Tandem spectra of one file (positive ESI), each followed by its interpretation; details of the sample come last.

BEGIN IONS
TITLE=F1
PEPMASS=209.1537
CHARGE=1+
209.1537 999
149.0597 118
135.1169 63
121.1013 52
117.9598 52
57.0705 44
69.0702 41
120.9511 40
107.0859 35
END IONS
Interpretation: Ion formula probably C13H21O2+. (p = 0.86). Eluted at 335 s.
Peak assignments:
- 209.1537 C13H21O2+ precursor
- 135.1169 C10H15+ (C3H6O2 lost)
- 121.1013 C9H13+ (C4H8O2 lost)
- 107.0859 C8H11+
- 69.0702 C5H9+
- 57.0705 C4H9+
Candidates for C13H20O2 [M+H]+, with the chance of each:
- Carvyl propionate, C=C(C)C1CC=C(C)C(OC(=O)CC)C1: 27%
- (5alpha,8beta,9beta)-5,9-Epoxy-3,6-megastigmadien-8-ol, CC1OC2(C)C=CCC(C)(C)C2=CC1O: 6%
- ethyl (2E)-2-(3,4-dimethylcyclohept-3-en-1-ylidene)acetate, CCOC(=O)C=C1CCCC(C)=C(C)C1: 5%
- not listed: 62%

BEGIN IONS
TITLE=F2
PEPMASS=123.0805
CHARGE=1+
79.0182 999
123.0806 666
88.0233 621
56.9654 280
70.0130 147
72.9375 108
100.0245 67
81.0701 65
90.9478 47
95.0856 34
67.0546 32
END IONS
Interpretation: C8H11O+; most likely C8H10O as [M+H]+. No structure assigned. Eluted at 375 s.

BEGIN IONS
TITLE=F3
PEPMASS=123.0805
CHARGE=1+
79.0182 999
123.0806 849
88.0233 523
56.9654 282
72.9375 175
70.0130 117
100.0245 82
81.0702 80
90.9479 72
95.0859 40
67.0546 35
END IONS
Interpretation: C8H11O+; most likely C8H10O as [M+H]+. No structure assigned. Eluted at 344 s.

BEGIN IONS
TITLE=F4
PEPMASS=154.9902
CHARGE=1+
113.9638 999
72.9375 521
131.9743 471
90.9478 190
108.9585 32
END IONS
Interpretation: Likely inorganic or metal-containing ion. (p = 0.80). Eluted at 333 s.

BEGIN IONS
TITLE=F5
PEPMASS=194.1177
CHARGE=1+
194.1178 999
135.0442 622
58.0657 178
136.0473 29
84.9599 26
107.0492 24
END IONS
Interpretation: Tentatively (4-carboxyphenyl)methyl-trimethylazanium, C[N+](C)(C)Cc1ccc(C(=O)O)cc1 (C11H16NO2, [M]+). (p = 0.57). Eluted at 372 s.
Peak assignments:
- 194.1178 C11H16NO2+ precursor
- 135.0442 C8H7O2+ (C3H9N lost)
- 58.0657 C3H8N+
Candidates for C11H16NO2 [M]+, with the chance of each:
- (4-carboxyphenyl)methyl-trimethylazanium, C[N+](C)(C)Cc1ccc(C(=O)O)cc1: 57%
- (3-carboxyphenyl)methyl-trimethylazanium, C[N+](C)(C)Cc1cccc(C(=O)O)c1: 6%
- not listed: 37%

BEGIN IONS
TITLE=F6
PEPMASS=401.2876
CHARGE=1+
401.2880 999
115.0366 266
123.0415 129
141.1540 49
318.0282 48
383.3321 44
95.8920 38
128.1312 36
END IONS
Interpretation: C20H42NaO6+; most likely C20H42O6 as [M+Na]+. No structure assigned. This scan alone may not settle the call. (p = 0.80). Eluted at 362 s.
Peak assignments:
- 401.2880 C20H42NaO6+ precursor
- 115.0366 C3H8NaO3+

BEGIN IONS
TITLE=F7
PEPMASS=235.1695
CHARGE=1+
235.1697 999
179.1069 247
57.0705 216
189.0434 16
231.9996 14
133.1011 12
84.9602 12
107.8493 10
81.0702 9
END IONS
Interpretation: Likely 3,5-Ditert-butyl-4-hydroxybenzaldehyde, CC(C)(C)c1cc(C=O)cc(C(C)(C)C)c1O (C15H22O2, [M+H]+). (p = 0.87). Eluted at 374 s.
Peak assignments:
- 235.1697 C15H23O2+ precursor
- 179.1069 C11H15O2+ (*c1cc(C=O)cc(C(C)(C)C)c1O)
- 133.1011 C10H13+
- 57.0705 C4H9+ (*C(C)(C)C)
Candidates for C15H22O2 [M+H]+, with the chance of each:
- 3,5-Ditert-butyl-4-hydroxybenzaldehyde, CC(C)(C)c1cc(C=O)cc(C(C)(C)C)c1O: 87%
- 3,5-Di-tert-butylsalicylaldehyde, CC(C)(C)c1cc(C=O)c(O)c(C(C)(C)C)c1: 6%
- not listed: 7%

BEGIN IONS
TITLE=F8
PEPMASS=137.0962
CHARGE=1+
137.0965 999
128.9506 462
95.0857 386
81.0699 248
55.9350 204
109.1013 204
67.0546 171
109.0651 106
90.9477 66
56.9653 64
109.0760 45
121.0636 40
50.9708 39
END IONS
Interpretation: Composition C9H13O+; not identified further. (p = 1.00). Eluted at 373 s.
Peak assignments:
- 137.0965 C9H13O+ precursor
- 109.1013 C8H13+ (CO lost)
- 109.0651 C7H9O+ (C2H4 lost)
- 95.0857 C7H11+ (C2H2O lost)
- 81.0699 C6H9+ (C3H4O lost)
- 67.0546 C5H7+ (C4H6O lost)

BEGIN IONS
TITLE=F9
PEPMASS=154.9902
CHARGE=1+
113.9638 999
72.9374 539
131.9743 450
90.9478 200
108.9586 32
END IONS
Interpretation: Likely inorganic or metal-containing ion. (p = 0.80). Eluted at 363 s.

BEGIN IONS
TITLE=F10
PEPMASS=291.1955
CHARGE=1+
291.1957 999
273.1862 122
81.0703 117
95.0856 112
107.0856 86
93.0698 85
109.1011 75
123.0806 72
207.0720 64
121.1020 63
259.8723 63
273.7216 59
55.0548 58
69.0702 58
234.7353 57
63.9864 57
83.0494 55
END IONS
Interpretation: Composition C18H27O3+; not identified further. (p = 0.99). Eluted at 346 s.
Peak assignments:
- 291.1957 C18H27O3+ precursor
- 123.0806 C8H11O+
- 121.1020 C9H13+
- 109.1011 C8H13+
- 107.0856 C8H11+
- 95.0856 C7H11+
- 93.0698 C7H9+
- 83.0494 C5H7O+
- 81.0703 C6H9+
- 69.0702 C5H9+
- 55.0548 C4H7+

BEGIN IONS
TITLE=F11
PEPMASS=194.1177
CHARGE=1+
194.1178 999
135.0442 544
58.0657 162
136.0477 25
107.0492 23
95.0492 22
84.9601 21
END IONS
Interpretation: Tentatively (4-carboxyphenyl)methyl-trimethylazanium, C[N+](C)(C)Cc1ccc(C(=O)O)cc1 (C11H16NO2, [M]+). (p = 0.56). Eluted at 342 s.
Peak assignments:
- 194.1178 C11H16NO2+ precursor
- 135.0442 C8H7O2+ (C3H9N lost)
- 107.0492 C7H7O+ (C4H9NO lost)
- 58.0657 C3H8N+
Candidates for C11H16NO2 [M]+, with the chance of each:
- (4-carboxyphenyl)methyl-trimethylazanium, C[N+](C)(C)Cc1ccc(C(=O)O)cc1: 56%
- (3-carboxyphenyl)methyl-trimethylazanium, C[N+](C)(C)Cc1cccc(C(=O)O)c1: 6%
- not listed: 38%

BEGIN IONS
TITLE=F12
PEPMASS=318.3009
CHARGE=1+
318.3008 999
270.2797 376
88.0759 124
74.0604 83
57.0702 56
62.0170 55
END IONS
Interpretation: Ion formula probably C18H40NO3+. (p = 0.76). Eluted at 346 s.
Peak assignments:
- 318.3008 C18H40NO3+ precursor
- 270.2797 C17H36NO+ (CH4O2 lost)
- 88.0759 C4H10NO+
- 74.0604 C3H8NO+
- 57.0702 C4H9+

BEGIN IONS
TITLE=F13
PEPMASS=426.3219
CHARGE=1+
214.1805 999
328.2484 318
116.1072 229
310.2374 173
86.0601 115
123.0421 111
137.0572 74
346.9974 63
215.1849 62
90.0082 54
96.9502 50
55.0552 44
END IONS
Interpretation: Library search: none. Candidate ion formulas, none certain: C24H44NO5+ (61% of fragment height). Under C24H44NO5+: main product ions: 328.2484 C18H34NO4+, 310.2374 C18H32NO3+, 214.1805 C12H24NO2+, 55.0552 C4H7+. Eluted at 349 s.

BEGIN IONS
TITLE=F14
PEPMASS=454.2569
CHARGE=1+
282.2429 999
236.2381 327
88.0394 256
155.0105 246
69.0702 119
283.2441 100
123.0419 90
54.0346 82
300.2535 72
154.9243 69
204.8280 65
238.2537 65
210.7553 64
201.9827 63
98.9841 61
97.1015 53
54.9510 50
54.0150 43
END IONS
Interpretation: Tentatively the lipid LPS O-14:1 (C20H40NO8P, [M+H]+). (p = 0.80). Eluted at 337 s.
Peak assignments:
- 300.2535 C17H34NO3+
- 282.2429 C17H32NO2+
- 238.2537 C16H32N+
- 236.2381 C16H30N+
- 155.0105 C3H8O5P+
- 98.9841 H4O4P+
- 97.1015 C7H13+
- 88.0394 C3H6NO2+
- 69.0702 C5H9+
- 54.0346 C3H4N+

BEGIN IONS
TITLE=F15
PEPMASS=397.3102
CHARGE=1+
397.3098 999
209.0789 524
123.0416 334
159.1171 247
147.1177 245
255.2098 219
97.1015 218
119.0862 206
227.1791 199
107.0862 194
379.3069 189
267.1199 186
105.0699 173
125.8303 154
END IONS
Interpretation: Ion formula probably C27H41O2+. This scan alone may not settle the call. Eluted at 372 s.

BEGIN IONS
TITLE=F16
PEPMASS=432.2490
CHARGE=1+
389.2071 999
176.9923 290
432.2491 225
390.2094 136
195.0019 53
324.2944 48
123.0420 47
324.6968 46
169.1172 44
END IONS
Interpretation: Likely the lipid LPE O-14:1 (C19H40NO6P, [M+Na]+). (p = 0.87). Eluted at 344 s.
Peak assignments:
- 432.2491 C19H40NNaO6P+ precursor
- 389.2071 C17H35NaO6P+ (C2H5N lost)
- 176.9923 C3H7NaO5P+
- 123.0420 C5H8NaO2+

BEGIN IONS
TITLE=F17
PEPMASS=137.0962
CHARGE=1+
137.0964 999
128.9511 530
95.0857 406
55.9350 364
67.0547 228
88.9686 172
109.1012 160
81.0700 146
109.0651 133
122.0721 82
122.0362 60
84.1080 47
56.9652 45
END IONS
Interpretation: Composition C9H13O+; not identified further. (p = 1.00). Eluted at 341 s.
Peak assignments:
- 137.0964 C9H13O+ precursor
- 122.0721 C8H10O+•
- 109.1012 C8H13+ (CO lost)
- 109.0651 C7H9O+ (C2H4 lost)
- 95.0857 C7H11+ (C2H2O lost)
- 81.0700 C6H9+ (C3H4O lost)
- 67.0547 C5H7+ (C4H6O lost)

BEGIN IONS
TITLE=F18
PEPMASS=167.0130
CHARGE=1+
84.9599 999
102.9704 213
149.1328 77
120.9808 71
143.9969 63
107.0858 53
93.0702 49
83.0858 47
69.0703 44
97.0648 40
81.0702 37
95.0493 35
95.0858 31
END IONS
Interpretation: Likely calcium adduct ion: CaC5H7N2O2+. (p = 0.52). Eluted at 345 s.

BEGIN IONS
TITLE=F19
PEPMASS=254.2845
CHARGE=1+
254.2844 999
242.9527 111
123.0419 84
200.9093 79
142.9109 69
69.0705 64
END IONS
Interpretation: Composition C17H36N+; not identified further. This scan alone may not settle the call. Eluted at 348 s.

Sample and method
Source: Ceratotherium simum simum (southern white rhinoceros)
Instrument: Q Exactive
Sex: female
Latitude and longitude as deposited: 32.88 N, 117.23 W
Material: feces
Health: healthy
Method: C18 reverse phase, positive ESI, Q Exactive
Extract: methanol-water (1:1)
Setting: zoo
Dataset: SD Zoo - Rhino fecal samples 2019
